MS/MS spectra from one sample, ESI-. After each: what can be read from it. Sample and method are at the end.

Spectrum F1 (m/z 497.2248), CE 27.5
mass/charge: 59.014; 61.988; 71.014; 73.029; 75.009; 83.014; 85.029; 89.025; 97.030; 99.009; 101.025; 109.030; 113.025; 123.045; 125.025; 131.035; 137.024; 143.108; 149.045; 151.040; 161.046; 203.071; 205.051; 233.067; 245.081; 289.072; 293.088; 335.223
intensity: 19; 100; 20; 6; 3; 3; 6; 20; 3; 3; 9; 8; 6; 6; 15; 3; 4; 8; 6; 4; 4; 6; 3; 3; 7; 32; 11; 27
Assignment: Low-mass fragments fit 143.108 C8H15O2-, 125.025 C6H5O3-, 123.045 C7H7O2-, 113.025 C5H5O3-, 109.030 C6H5O2-, 101.025 C4H5O3-, 89.025 C3H5O3-, 85.029 C4H5O2-, 73.029 C3H5O2-, 71.014 C3H3O2-, 59.014 C2H3O2-. Commonly read as 89.025 (lactate), though other structures fit.

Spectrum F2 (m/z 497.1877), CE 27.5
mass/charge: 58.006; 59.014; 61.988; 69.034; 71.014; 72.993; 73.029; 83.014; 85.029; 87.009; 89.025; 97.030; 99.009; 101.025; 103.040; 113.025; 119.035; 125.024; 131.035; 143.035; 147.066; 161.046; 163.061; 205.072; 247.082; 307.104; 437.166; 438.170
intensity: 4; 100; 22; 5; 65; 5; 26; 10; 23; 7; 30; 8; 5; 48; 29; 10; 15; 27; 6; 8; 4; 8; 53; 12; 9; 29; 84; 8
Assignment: Tentative composition C20H33O14-.
Fragment ions: 59.014 = C2H3O2-; 69.034 = C4H5O-; 71.014 = C3H3O2-; 72.993 = C2HO3-; 73.029 = C3H5O2-; 83.014 = C4H3O2-; 85.029 = C4H5O2-; 87.009 = C3H3O3-; 89.025 = C3H5O3-; 97.030 = C5H5O2-; 99.009 = C4H3O3-; 101.025 = C4H5O3-; 103.040 = C4H7O3-; 113.025 = C5H5O3-; 119.035 = C4H7O4-; 125.024 = C6H5O3-; 131.035 = C5H7O4-; 143.035 = C6H7O4-; 147.066 = C6H11O4-; 161.046 = C6H9O5-; 163.061 = C6H11O5-; 205.072 = C8H13O6-; 247.082 = C10H15O7-; 307.104 = C12H19O9-

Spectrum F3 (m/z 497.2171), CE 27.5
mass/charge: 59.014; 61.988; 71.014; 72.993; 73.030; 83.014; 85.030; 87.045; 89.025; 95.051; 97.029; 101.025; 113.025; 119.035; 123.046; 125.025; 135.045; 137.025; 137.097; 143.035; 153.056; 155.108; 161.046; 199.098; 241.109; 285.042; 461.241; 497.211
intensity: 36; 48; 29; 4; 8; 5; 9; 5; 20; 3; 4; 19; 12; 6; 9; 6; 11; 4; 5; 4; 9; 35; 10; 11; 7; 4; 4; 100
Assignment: Low-mass fragments fit 161.046 C6H9O5-, 155.108 C9H15O2-, 153.056 C8H9O3-, 143.035 C6H7O4-, 137.097 C9H13O-, 125.025 C6H5O3-, 123.046 C7H7O2-, 119.035 C4H7O4-, 113.025 C5H5O3-, 101.025 C4H5O3-, 97.029 C5H5O2-, 95.051 C6H7O-, 89.025 C3H5O3-, 87.045 C4H7O2-, 85.030 C4H5O2-, 83.014 C4H3O2-, 73.030 C3H5O2-, 72.993 C2HO3-, 71.014 C3H3O2-, 59.014 C2H3O2-. Commonly read as 161.046 (hexose fragment), 113.025 (hexuronic acid or hexose fragment), 89.025 (lactate), though other structures fit.

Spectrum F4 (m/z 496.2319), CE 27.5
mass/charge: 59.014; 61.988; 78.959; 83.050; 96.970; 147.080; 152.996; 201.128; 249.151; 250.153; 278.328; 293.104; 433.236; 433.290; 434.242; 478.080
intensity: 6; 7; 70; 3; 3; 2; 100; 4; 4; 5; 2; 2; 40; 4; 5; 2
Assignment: Likely formula C21H40NO10P ([M-H]-, ion C21H39NO10P-).
Fragment ions: 59.014 = C2H3O2-; 78.959 = O3P-; 152.996 = C3H6O5P-; 249.151 = C15H21O3-

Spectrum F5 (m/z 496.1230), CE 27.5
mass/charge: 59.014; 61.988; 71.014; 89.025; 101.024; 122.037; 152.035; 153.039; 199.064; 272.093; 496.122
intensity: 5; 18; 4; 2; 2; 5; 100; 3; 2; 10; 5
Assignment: Low-mass fragments fit 152.035 C7H6NO3-, 59.014 C2H3O2-.

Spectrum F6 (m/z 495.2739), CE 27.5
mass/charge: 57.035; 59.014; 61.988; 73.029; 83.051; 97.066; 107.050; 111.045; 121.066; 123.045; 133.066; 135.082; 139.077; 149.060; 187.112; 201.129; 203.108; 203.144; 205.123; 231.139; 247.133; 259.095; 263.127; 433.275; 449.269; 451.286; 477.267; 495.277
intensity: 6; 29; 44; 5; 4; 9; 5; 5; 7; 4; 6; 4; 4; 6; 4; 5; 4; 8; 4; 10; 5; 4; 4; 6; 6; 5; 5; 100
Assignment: Losses from the precursor: CH2O2 to 449.269. Low-mass fragments fit 139.077 C8H11O2-, 135.082 C9H11O-, 123.045 C7H7O2-, 121.066 C8H9O-, 111.045 C6H7O2-, 107.050 C7H7O-, 97.066 C6H9O-, 83.051 C5H7O-, 73.029 C3H5O2-, 59.014 C2H3O2-, 57.035 C3H5O-.

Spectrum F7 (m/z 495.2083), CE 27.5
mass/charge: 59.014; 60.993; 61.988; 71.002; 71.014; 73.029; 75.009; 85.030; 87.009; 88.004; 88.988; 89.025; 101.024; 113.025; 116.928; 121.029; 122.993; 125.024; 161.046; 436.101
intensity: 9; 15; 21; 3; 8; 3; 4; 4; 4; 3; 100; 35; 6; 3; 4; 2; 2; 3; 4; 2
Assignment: Tentative composition C21H35O13-.
Fragment ions: 59.014 = C2H3O2-; 60.993 = CHO3-; 71.014 = C3H3O2-; 75.009 = C2H3O3-; 87.009 = C3H3O3-; 88.988 = C2HO4-; 89.025 = C3H5O3-; 101.024 = C4H5O3-

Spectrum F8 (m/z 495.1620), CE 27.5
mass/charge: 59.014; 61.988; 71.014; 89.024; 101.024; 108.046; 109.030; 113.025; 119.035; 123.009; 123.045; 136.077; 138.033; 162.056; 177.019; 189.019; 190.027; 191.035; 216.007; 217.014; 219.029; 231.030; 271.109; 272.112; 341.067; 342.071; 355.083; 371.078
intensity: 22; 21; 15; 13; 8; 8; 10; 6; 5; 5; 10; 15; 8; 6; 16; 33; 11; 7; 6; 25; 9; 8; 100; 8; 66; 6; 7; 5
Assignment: Low-mass fragments fit 136.077 C8H10NO-, 123.045 C7H7O2-, 113.025 C5H5O3-, 109.030 C6H5O2-, 108.046 C6H6NO-, 101.024 C4H5O3-, 89.024 C3H5O3-, 71.014 C3H3O2-, 59.014 C2H3O2-.

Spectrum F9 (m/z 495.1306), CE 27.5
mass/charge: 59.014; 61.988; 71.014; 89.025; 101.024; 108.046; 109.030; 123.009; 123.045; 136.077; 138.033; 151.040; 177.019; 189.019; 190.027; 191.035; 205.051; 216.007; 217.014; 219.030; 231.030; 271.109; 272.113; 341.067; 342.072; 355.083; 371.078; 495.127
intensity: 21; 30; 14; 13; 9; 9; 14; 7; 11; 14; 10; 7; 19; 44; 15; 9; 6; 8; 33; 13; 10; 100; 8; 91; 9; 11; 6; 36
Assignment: Ion formula C26H23O10-; adduct and structure open.
Fragment ions: 59.014 = C2H3O2-; 71.014 = C3H3O2-; 89.025 = C3H5O3-; 101.024 = C4H5O3-; 109.030 = C6H5O2-; 123.045 = C7H7O2-; 151.040 = C8H7O3-; 177.019 = C9H5O4-; 190.027 = C10H6O4-•; 191.035 = C10H7O4-; 205.051 = C11H9O4-; 219.030 = C11H7O5-; 231.030 = C12H7O5-; 341.067 = C18H13O7-; 355.083 = C19H15O7-; 371.078 = C19H15O8-; 495.127 = precursor

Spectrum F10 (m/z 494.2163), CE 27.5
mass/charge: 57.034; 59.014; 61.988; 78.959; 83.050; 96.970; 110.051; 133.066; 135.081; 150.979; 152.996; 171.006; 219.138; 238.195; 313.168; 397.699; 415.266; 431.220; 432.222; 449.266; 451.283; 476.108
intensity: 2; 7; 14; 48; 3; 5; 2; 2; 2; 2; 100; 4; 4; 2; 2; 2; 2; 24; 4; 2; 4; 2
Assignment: Tentative composition C21H37NO10P-.
Fragment ions: 59.014 = C2H3O2-; 78.959 = O3P-; 96.970 = H2O4P-; 152.996 = C3H6O5P-

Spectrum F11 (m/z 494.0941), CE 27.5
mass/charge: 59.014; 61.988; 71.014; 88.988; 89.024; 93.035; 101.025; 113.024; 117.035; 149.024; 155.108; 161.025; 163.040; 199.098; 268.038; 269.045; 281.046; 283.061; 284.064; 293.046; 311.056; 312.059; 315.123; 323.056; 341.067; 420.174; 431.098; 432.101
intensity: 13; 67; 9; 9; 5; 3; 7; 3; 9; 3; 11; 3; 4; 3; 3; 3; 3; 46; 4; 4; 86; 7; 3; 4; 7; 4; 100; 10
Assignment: Tentative composition C21H20NO13-.
Fragment ions: 59.014 = C2H3O2-; 71.014 = C3H3O2-; 88.988 = C2HO4-; 89.024 = C3H5O3-; 101.025 = C4H5O3-; 117.035 = C8H5O-; 283.061 = C16H11O5-; 311.056 = C17H11O6-; 323.056 = C18H11O6-; 341.067 = C18H13O7-

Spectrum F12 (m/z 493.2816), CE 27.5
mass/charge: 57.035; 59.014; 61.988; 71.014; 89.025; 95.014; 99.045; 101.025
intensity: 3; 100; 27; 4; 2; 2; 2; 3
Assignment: Candidate ion formulas, none certain: C28H37N4O4-, score 0.14. Low-mass fragments fit 59.014 C2H3O2-.

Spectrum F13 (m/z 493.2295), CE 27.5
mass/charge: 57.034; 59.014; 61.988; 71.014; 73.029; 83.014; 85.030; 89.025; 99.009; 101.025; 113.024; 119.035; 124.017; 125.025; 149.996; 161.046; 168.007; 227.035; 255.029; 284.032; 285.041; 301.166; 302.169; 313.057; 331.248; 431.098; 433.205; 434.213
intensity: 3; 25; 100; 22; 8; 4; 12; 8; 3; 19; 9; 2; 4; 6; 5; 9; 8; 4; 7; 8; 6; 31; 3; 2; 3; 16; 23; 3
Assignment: Ion formula C22H37O12-; adduct and structure open.

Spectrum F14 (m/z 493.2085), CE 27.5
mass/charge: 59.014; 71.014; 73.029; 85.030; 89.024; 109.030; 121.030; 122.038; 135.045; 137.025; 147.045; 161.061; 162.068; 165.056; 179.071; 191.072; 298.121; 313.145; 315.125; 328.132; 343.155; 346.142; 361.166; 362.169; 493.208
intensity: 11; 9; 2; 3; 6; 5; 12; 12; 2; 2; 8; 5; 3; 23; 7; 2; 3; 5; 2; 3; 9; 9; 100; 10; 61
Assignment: Tentatively Secoisolariciresinol 9-xyloside, COc1cc(CC(CO)C(COC2OCC(O)C(O)C2O)Cc2ccc(O)c(OC)c2)ccc1O or a related isomer (C25H34O10, [M-H]-).
Candidates for C25H34O10 [M-H]-, with the chance of each: 0.18 Secoisolariciresinol 9-xyloside, COc1cc(CC(CO)C(COC2OCC(O)C(O)C2O)Cc2ccc(O)c(OC)c2)ccc1O; 0.82 other
Fragment ions: 59.014 = C2H3O2-; 71.014 = C3H3O2-; 89.024 = C3H5O3-; 109.030 = C6H5O2-; 121.030 = C7H5O2-; 122.038 = C7H6O2-•; 147.045 = C9H7O2-; 161.061 = C10H9O2-; 165.056 = C9H9O3-; 179.071 = C10H11O3-; 313.145 = C19H21O4-; 343.155 = C20H23O5-; 361.166 = C20H25O6-; 493.208 = precursor

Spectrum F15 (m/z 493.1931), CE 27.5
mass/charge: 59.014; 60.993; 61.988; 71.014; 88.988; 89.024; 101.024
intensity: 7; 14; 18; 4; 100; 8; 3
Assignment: Low-mass fragments fit 89.024 C3H5O3-, 59.014 C2H3O2-.

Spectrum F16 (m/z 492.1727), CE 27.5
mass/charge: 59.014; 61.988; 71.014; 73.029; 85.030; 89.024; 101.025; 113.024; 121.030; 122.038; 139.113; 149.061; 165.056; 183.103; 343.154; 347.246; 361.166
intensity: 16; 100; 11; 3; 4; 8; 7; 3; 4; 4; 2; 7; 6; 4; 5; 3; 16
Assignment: Low-mass fragments fit 101.025 C4H5O3-, 89.024 C3H5O3-, 71.014 C3H3O2-, 59.014 C2H3O2-.

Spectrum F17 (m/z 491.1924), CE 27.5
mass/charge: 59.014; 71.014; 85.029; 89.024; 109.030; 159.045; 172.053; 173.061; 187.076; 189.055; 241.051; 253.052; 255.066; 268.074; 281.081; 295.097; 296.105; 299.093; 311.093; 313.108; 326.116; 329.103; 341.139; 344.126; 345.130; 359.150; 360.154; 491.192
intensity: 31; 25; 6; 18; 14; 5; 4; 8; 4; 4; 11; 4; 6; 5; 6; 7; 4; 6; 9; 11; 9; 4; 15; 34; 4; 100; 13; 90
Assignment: Tentatively Schizandriside, COc1cc(C2c3cc(O)c(OC)cc3CC(CO)C2COC2OCC(O)C(O)C2O)ccc1O or a related isomer (C25H32O10, [M-H]-).
Candidates for C25H32O10 [M-H]-, with the chance of each: 0.20 Schizandriside, COc1cc(C2c3cc(O)c(OC)cc3CC(CO)C2COC2OCC(O)C(O)C2O)ccc1O; 0.06 Isolariciresinol 9'-O-arabinofuranoside, COc1cc(C2c3cc(O)c(OC)cc3CC(CO)C2COC2OC(CO)C(O)C2O)ccc1O; 0.74 other
Fragment ions: 59.014 = C2H3O2-; 71.014 = C3H3O2-; 85.029 = C4H5O2-; 89.024 = C3H5O3-; 109.030 = C6H5O2-; 159.045 = C10H7O2-; 173.061 = C11H9O2-; 187.076 = C12H11O2-; 189.055 = C11H9O3-; 241.051 = C14H9O4-; 253.052 = C15H9O4-; 255.066 = C15H11O4-; 295.097 = C18H15O4-; 299.093 = C17H15O5-; 311.093 = C18H15O5-; 313.108 = C18H17O5-; 359.150 = C20H23O6-; 491.192 = precursor

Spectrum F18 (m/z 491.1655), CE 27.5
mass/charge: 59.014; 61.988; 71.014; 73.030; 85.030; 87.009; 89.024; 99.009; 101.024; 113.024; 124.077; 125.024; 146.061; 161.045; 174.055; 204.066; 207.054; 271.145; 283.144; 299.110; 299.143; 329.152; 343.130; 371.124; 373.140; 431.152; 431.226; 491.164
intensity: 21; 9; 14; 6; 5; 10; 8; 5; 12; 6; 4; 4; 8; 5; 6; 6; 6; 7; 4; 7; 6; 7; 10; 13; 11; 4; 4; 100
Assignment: Reads as metal adduct ion.

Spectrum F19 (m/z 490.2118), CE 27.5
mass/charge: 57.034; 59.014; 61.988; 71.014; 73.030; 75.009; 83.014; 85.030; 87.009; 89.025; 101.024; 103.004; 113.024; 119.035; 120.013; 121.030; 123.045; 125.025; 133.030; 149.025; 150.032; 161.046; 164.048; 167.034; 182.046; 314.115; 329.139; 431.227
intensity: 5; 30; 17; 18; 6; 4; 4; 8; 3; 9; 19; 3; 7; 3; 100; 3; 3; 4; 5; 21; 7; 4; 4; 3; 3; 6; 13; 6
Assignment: Low-mass fragments fit 149.025 C8H5O3-, 113.024 C5H5O3-, 101.024 C4H5O3-, 89.025 C3H5O3-, 85.030 C4H5O2-, 73.030 C3H5O2-, 71.014 C3H3O2-, 59.014 C2H3O2-, 57.034 C3H5O-.

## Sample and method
Species named by the depositors: Laurus nobilis
Instrument: Q Exactive
Project: Reference metabolome of Laurus nobilis, several tissues, redundant spectra removed
